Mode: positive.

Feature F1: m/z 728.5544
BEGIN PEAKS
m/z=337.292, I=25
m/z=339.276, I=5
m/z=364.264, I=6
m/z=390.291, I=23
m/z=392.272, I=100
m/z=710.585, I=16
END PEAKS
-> Ion formula C41H79NO7P+; adduct and structure open. This scan alone may not settle the call. Retention 50.0 min.

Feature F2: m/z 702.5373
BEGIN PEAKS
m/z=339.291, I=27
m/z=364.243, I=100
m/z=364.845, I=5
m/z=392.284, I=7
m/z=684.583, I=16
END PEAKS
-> Tentative composition C39H77NO7P+. This scan alone may not settle the call. Retention 50.0 min.

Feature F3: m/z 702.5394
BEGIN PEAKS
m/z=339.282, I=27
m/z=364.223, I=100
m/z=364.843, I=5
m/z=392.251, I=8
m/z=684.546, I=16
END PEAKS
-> Tentative composition C39H77NO7P+. Likely class: Glycerophospholipids. Retention 48.9 min.
Assigned peaks: 364.223 = C17H35NO5P+

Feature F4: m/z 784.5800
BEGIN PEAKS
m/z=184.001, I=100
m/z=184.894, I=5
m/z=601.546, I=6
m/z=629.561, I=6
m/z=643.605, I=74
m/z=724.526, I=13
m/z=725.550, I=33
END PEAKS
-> Tentative composition C44H83NO8P+. This scan alone may not settle the call. Retention 51.1 min.

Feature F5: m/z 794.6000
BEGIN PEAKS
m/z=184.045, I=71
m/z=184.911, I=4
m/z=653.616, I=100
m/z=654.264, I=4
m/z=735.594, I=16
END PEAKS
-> Tentative composition C46H85NO7P+. This scan alone may not settle the call. Retention 49.9 min.

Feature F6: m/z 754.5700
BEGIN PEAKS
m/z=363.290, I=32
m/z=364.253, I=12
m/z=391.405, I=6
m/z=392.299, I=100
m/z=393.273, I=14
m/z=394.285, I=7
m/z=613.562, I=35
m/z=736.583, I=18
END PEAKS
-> Tentative composition C43H81NO7P+. Retention 50.8 min.

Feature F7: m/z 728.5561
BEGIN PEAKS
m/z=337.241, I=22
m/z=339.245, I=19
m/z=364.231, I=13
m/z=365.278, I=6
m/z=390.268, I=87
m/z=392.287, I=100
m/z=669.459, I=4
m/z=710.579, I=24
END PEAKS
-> Tentative composition C41H79NO7P+. This scan alone may not settle the call. Retention 51.3 min.

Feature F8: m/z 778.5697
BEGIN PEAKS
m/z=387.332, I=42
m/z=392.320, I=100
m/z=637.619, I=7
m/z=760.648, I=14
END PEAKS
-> Tentative composition C45H81NO7P+. This scan alone may not settle the call. Retention 49.4 min.

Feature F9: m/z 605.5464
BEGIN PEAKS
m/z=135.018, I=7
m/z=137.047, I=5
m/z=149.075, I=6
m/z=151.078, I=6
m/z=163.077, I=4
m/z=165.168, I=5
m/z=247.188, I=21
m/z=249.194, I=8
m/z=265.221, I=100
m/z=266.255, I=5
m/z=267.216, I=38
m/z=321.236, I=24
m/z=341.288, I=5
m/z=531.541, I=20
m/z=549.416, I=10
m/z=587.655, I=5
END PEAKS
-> Tentative composition C39H73O4+. This scan alone may not settle the call. Retention 50.3 min.

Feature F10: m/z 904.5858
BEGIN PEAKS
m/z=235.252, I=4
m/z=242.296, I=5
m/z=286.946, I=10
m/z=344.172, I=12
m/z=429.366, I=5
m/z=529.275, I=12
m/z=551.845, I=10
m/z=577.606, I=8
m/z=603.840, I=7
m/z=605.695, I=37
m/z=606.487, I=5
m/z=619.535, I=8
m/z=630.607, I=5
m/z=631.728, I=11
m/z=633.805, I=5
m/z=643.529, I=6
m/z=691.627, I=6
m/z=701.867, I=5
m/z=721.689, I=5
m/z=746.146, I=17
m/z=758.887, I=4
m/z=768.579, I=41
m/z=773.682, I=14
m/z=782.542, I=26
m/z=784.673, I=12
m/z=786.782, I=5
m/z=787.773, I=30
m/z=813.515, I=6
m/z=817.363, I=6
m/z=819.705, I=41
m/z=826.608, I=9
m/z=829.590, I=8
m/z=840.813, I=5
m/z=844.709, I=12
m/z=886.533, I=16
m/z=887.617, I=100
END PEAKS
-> Tentative composition C47H87NO13P+. Some main peaks are unassigned, so the spectrum may be mixed. Retention 50.5 min.

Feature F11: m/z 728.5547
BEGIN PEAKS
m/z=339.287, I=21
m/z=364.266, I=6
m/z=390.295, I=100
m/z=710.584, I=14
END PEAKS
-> Tentative composition C41H79NO7P+. Retention 49.0 min.

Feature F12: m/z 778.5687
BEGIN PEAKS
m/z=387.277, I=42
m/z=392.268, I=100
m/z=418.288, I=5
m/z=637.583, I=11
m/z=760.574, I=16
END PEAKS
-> Tentative composition C45H81NO7P+. Likely class: Glycerophospholipids. This scan alone may not settle the call. Retention 50.5 min.

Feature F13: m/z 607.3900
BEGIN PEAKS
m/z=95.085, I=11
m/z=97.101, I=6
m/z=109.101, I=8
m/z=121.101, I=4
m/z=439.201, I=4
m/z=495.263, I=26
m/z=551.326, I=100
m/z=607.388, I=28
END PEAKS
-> Ion C38H56O4P+, likely [M+H]+ of C38H55O4P; structure open. Retention 50.4 min.
Assigned peaks: 95.085 = C7H11+ | 97.101 = C7H13+ | 109.101 = C8H13+ | 121.101 = C9H13+ | 439.201 = C26H32O4P+ (loss of C12H24) | 495.263 = C30H40O4P+ (loss of C8H16) | 551.326 = C34H48O4P+ (loss of C4H8) | 607.388 = precursor
Ranked candidates for C38H55O4P [M+H]+: CC(C)(C)c1ccc(OP(=O)(Oc2ccc(C(C)(C)C)cc2C(C)(C)C)Oc2ccc(C(C)(C)C)cc2C(C)(C)C)cc1 (in silico): 15% | (2-tert-butylphenyl) bis(2,4-ditert-butylphenyl) phosphate, CC(C)(C)c1ccc(OP(=O)(Oc2ccccc2C(C)(C)C)Oc2ccc(C(C)(C)C)cc2C(C)(C)C)c(C(C)(C)C)c1: 6% | something else: 79%

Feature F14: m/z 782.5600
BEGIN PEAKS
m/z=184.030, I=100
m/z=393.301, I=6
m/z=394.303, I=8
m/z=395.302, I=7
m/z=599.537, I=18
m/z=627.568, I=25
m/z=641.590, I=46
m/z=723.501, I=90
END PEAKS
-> Tentatively the lipid PC 34:1 (C42H82NO8P, [M+Na]+). This scan alone may not settle the call. Retention 49.6 min.

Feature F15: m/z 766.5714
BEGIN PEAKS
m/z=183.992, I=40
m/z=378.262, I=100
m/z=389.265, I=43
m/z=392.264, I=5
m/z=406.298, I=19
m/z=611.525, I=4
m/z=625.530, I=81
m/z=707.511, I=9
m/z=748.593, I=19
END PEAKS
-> Tentative composition C44H81NO7P+. This scan alone may not settle the call. Retention 50.0 min.
Assigned peaks: 183.992 = C7H5O4P+• | 378.262 = C22H36NO4+ | 389.265 = C24H37O4+ | 625.530 = C38H74O4P+ (loss of C6H7NO3)

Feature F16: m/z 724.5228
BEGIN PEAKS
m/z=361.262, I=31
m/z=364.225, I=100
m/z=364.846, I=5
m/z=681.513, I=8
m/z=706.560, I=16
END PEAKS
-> Ion formula C41H75NO7P+; adduct and structure open. Likely class: Glycerophospholipids. This scan alone may not settle the call. Retention 49.3 min.
Assigned peaks: 364.225 = C24H30NO2+

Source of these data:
Organism: Homo sapiens
Acquired on: LTQ Orbitrap Velos
Preparation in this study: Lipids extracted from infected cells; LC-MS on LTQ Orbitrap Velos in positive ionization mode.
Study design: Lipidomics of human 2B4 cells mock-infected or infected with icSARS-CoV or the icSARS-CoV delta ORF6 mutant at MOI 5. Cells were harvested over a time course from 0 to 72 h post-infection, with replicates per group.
Treatment: icSARS-CoV infection
Strain: 2B4
Method: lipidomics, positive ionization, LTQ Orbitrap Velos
Dose: MOI 5
Time: 12 h post-infection
Material: cells
Study: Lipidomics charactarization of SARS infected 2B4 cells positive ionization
